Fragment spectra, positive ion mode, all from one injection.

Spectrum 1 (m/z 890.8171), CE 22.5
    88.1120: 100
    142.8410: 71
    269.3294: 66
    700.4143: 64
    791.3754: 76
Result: Ion formula C56H108NO6+; adduct and structure open. Much of the strong signal is not assigned to this ion. Elutes at 14.2 min.

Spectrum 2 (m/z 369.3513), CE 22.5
    81.0696: 6 [C6H9+]
    109.1011: 5 [C8H13+]
    128.1437: 7
    135.1167: 5 [C10H15+]
    147.1166: 7 [C11H15+]
    161.1323: 8 [C12H17+]
    203.1799: 5 [C15H23+]
    213.1962: 8
    242.2115: 5
    369.3507: 100 [C27H45+ (precursor)]
Result: [M+H-H2O]+ of C27H46O; a weak lead is Cholesterol, CC(C)CCCC(C)C1CCC2C3CC=C4CC(O)CCC4(C)C3CCC12C or something close to it. Likely class: Steroids and steroid derivatives. Elutes at 14.3 min.
Candidates, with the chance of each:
- Cholesterol, CC(C)CCCC(C)C1CCC2C3CC=C4CC(O)CCC4(C)C3CCC12C as [M+H-H2O]+, p=0.12
- 5-beta-cholestan-3-beta,6-beta-diol, CC(C)CCCC(C)C1CCC2C3CC(O)C4CC(O)CCC4(C)C3CCC12C as [M+H-2H2O]+, p=0.07
- 5alpha-Hydroxycholesterol, CC(C)CCCC(C)C1CCC2C3CCC4(O)CC(O)CCC4(C)C3CCC12C as [M+H-2H2O]+, p=0.05
- CCCCCCC(C)C1CCC2C3CC=C4CC(O)CCC4(C)C3CCC12C as [M+H-H2O]+, p=0.04
- 5beta-cholestane-3alpha,7alpha-diol, CC(C)CCCC(C)C1CCC2C3C(O)CC4CC(O)CCC4(C)C3CCC12C as [M+H-2H2O]+, p=0.04
- something else, p=0.68

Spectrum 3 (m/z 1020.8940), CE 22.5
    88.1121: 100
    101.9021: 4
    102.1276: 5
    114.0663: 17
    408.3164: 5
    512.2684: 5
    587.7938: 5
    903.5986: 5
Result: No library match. No confident formula. Low-mass fragments fit 102.1276 C6H16N+, 88.1121 C5H14N+. Elutes at 14.2 min.

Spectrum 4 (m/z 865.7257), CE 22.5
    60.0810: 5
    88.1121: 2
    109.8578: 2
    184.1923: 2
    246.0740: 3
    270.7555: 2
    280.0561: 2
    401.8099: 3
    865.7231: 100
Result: Ion formula C54H98NaO6+; adduct and structure open. Another ion of the same compound would help confirm this. Elutes at 14.2 min.

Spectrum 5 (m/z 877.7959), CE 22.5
    81.0699: 7 [C6H9+]
    575.5045: 17 [C37H67O4+]
    576.5060: 58
    577.5100: 100
    578.5131: 65 [C36H68NO4+]
    604.5383: 27
    605.5413: 44
    606.5455: 33 [C38H72NO4+]
    621.4814: 6
Result: Ion formula C54H105N2O6+; adduct and structure open. Another ion of the same compound would help confirm this. The spectrum may be mixed. Elutes at 14.2 min.

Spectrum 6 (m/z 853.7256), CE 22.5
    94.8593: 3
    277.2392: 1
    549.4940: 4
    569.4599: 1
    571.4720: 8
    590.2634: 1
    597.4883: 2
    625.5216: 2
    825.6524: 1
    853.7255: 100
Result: Ion formula C53H98NaO6+; adduct and structure open. Another ion of the same compound would help confirm this. Elutes at 14.2 min.

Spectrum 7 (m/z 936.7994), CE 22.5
    80.0494: 70
    88.0392: 11
    102.1278: 95
    103.1311: 23
    132.1383: 50
    173.8043: 12
    372.1566: 13 [C21H24O6+•]
    502.9934: 12
    591.5300: 100
    659.7314: 12
Result: Tentative composition C60H106NO6+. Elutes at 14.2 min.

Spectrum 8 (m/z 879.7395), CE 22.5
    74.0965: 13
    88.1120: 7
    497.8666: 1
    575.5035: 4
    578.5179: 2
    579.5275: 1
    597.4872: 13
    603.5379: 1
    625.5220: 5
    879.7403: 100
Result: Ion formula C55H100NaO6+; adduct and structure open. A better scan would help confirm this. Elutes at 14.2 min.

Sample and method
Organism or sample type: Homo sapiens
Mass spectrometer: Thermo Q Exactive Orbitrap
Time: 24 h
Strain: HepG2
Treatment: desaturase inhibitor
Material: HepG2 cells
Method: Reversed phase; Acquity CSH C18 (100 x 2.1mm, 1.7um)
Sample: variable: SDC_i
Dataset: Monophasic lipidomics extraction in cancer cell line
